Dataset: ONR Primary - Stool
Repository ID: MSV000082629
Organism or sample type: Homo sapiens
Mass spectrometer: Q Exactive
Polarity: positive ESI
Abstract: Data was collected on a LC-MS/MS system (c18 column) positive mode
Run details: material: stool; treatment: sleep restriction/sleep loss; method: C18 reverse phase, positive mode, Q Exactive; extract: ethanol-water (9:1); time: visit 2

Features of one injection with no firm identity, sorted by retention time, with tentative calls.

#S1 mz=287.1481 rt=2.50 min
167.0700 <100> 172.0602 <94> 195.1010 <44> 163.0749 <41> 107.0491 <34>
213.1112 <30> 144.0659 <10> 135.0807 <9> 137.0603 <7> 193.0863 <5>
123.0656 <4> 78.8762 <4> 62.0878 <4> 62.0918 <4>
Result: Likely formula C14H22O6 ([M+H]+, ion C14H23O6+). (p = 0.79).
Peak formulas, by exact mass: 107.0491: C7H7O+; 123.0656: C4H11O4+; 135.0807: C9H11O+; 137.0603: C8H9O2+; 167.0700: C9H11O3+; 193.0863: C11H13O3+; 195.1010: C11H15O3+; 213.1112: C11H17O4+
Ranked candidates for C14H22O6 [M+H]+: COc1cc(CCCO)cc(OC)c1OC(CO)CO: 29%; something else: 71%

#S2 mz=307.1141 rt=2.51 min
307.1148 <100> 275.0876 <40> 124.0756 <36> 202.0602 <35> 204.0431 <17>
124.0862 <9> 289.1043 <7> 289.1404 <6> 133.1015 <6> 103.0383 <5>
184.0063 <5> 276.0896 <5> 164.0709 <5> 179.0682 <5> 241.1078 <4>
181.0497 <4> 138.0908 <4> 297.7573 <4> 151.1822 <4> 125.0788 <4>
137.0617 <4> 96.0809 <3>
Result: Best ion formula, uncertain: C14H20NaO6+. This scan alone may not settle the call.

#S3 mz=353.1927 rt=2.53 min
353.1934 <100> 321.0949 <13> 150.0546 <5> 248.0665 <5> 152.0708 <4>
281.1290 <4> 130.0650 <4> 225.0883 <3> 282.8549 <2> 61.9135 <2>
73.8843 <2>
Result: Best ion formula, uncertain: C17H30NaO6+. This scan alone may not settle the call.

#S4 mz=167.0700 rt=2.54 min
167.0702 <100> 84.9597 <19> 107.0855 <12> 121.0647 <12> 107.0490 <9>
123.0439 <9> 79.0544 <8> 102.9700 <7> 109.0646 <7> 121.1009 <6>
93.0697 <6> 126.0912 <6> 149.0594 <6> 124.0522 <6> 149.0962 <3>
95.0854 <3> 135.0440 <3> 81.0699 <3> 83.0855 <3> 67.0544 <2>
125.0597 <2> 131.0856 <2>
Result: Ion formula C9H11O3+; adduct and structure open. May be an in-source fragment. (p = 1.00).
Peak formulas, by exact mass: 67.0544: C5H7+; 79.0544: C6H7+; 81.0699: C6H9+; 83.0855: C6H11+; 93.0697: C7H9+; 95.0854: C7H11+; 107.0490: C7H7O+; 109.0646: C7H9O+; 121.0647: C8H9O+; 123.0439: C7H7O2+; 124.0522: C7H8O2+•; 125.0597: C7H9O2+; 135.0440: C8H7O2+; 149.0594: C9H9O2+; 167.0702: C9H11O3+ (precursor)

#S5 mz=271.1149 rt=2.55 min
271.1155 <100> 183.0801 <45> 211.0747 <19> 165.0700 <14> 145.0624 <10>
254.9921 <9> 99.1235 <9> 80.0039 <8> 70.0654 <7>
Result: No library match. No confident formula. Small ions: 165.0700 C13H9+, 70.0654 C4H8N+. Often a marker: 70.0654 (proline immonium); isomers are possible.

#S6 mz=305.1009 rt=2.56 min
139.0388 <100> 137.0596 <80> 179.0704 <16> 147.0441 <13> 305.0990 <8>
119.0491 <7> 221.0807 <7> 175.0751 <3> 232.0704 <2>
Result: Tentatively Symplocosidin, COc1cc(C2Oc3cc(O)cc(O)c3CC2O)ccc1O (C16H16O6, [M+H]+). Class: Flavonoids. (p = 0.58).
Peak formulas, by exact mass: 119.0491: C8H7O+; 137.0596: C8H9O2+; 139.0388: C7H7O3+; 147.0441: C9H7O2+; 179.0704: C10H11O3+; 221.0807: C12H13O4+; 305.0990: C16H17O6+ (precursor)
Ranked candidates for C16H16O6 [M+H]+: Symplocosidin, COc1cc(C2Oc3cc(O)cc(O)c3CC2O)ccc1O: 58%; 4'-O-Methylcatechin, COc1ccc(C2Oc3cc(O)cc(O)c3CC2O)cc1O: 10%; something else: 32%

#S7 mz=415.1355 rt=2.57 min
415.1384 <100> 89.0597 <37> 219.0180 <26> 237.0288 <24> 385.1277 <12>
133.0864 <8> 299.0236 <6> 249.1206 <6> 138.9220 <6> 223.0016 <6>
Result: Best ion formula, uncertain: C20H24NaO8+. Another ion of the same compound would help confirm this.

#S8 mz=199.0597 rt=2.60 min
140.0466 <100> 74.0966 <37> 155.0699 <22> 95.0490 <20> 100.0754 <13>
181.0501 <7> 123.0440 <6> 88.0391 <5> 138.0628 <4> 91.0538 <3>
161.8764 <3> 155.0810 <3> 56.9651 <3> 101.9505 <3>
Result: Tentatively Syringic acid, COc1cc(C(=O)O)cc(OC)c1O (C9H10O5, [M+H]+). Class: Benzene and substituted derivatives. (p = 0.58).
Peak formulas, by exact mass: 95.0490: C6H7O+; 123.0440: C7H7O2+; 140.0466: C7H8O3+•; 155.0699: C8H11O3+; 181.0501: C9H9O4+
Ranked candidates for C9H10O5 [M+H]+: Syringic acid, COc1cc(C(=O)O)cc(OC)c1O: 58%; 3-Hydroxy-4,5-dimethoxybenzoic acid, COc1cc(C(=O)O)cc(O)c1OC: 5%; something else: 37%

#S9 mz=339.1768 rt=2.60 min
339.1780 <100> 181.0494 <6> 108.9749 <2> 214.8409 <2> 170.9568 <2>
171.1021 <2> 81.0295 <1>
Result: Best ion formula, uncertain: C16H28NaO6+. This scan alone may not settle the call. (p = 0.78).
Peak formulas, by exact mass: 171.1021: C9H15O3+; 181.0494: C9H9O4+; 339.1780: C16H28NaO6+ (precursor)

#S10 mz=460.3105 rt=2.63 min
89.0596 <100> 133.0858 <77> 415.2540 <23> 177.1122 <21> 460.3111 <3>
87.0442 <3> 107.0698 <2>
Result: Tentatively PEG-10EO, CCOCCOCCOCCOCCOCCOCCOCCOCCOCCO (C20H42O10, [M+NH4]+). Class: Organooxygen compounds. (p = 0.54).
Peak formulas, by exact mass: 89.0596: C4H9O2+; 133.0858: C6H13O3+; 177.1122: C8H17O4+; 415.2540: C18H39O10+; 460.3111: C20H46NO10+ (precursor)
Ranked candidates for C20H42O10 [M+NH4]+: PEG-10EO, CCOCCOCCOCCOCCOCCOCCOCCOCCOCCO: 54%; something else: 46%

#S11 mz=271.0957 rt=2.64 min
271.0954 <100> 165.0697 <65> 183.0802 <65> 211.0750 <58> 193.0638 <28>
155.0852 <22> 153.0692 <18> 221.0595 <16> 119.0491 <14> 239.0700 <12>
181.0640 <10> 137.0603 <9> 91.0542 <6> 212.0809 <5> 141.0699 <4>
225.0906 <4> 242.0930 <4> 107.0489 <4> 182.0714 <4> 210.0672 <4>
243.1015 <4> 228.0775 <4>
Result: Tentatively COc1cc(C=Cc2ccc(O)c(C=O)c2)ccc1O or a related isomer (C16H14O4, [M+H]+). Class: Stilbenes. (p = 0.50).
Peak formulas, by exact mass: 91.0542: C7H7+; 107.0489: C7H7O+; 119.0491: C8H7O+; 137.0603: C8H9O2+; 141.0699: C11H9+; 153.0692: C12H9+; 155.0852: C12H11+; 165.0697: C13H9+; 181.0640: C13H9O+; 183.0802: C13H11O+; 193.0638: C14H9O+; 211.0750: C14H11O2+; 221.0595: C15H9O2+; 225.0906: C15H13O2+; 239.0700: C15H11O3+; 243.1015: C15H15O3+; 271.0954: C16H15O4+ (precursor)
Ranked candidates for C16H14O4 [M+H]+: COc1cc(C=Cc2ccc(O)c(C=O)c2)ccc1O: 12%; COc1cc(C=Cc2ccc(O)cc2)cc(C=O)c1O (in silico): 5%; something else: 83%

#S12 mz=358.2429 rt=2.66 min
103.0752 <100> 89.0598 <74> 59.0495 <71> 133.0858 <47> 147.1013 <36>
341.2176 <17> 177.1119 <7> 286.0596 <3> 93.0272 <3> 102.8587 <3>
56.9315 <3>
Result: Likely COCCOCCOCCOCCOCCOCCOCCO (C15H32O8, [M+NH4]+). Class: Organooxygen compounds. (p = 0.79).
Peak formulas, by exact mass: 59.0495: C3H7O+; 89.0598: C4H9O2+; 103.0752: C5H11O2+ (*CCOCCOC); 133.0858: C6H13O3+; 147.1013: C7H15O3+ (*CCOCCOCCOC); 177.1119: C8H17O4+; 341.2176: C15H33O8+
Ranked candidates for C15H32O8 [M+NH4]+: COCCOCCOCCOCCOCCOCCOCCO: 79%; something else: 21%

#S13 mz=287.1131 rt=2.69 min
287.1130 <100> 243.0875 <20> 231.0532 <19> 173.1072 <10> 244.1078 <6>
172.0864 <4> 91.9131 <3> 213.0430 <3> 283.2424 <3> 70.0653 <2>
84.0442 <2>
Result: Ion formula C14H15N4O3+; adduct and structure open. Class: Pteridines and derivatives. (p = 0.99).
Peak formulas, by exact mass: 70.0653: C4H8N+; 84.0442: C4H6NO+; 172.0864: C10H10N3+; 173.1072: C11H13N2+; 243.0875: C12H11N4O2+; 244.1078: C13H14N3O2+; 287.1130: C14H15N4O3+ (precursor)

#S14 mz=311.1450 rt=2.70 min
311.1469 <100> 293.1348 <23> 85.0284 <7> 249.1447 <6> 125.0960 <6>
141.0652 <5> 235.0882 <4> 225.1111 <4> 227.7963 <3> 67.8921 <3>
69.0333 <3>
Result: Ion formula C14H24NaO6+; adduct and structure open. This scan alone may not settle the call. (p = 0.90).
Peak formulas, by exact mass: 69.0333: C4H5O+; 85.0284: C4H5O2+; 125.0960: C8H13O+; 225.1111: C12H17O4+; 293.1348: C14H22NaO5+; 311.1469: C14H24NaO6+ (precursor)

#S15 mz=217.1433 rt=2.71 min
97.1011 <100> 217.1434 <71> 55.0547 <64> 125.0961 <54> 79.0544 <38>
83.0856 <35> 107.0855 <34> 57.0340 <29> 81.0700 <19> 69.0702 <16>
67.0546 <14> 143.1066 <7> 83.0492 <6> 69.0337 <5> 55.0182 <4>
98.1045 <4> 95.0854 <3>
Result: A weak lead: MG 8:0;O, C11H22O5, [M+H-H2O]+. (p = 0.57).
Peak formulas, by exact mass: 55.0182: C3H3O+; 55.0547: C4H7+; 57.0340: C3H5O+; 67.0546: C5H7+; 69.0337: C4H5O+; 69.0702: C5H9+; 79.0544: C6H7+; 81.0700: C6H9+; 83.0492: C5H7O+; 83.0856: C6H11+; 97.1011: C7H13+; 107.0855: C8H11+; 125.0961: C8H13O+; 143.1066: C8H15O2+; 217.1434: C11H21O4+ (precursor)
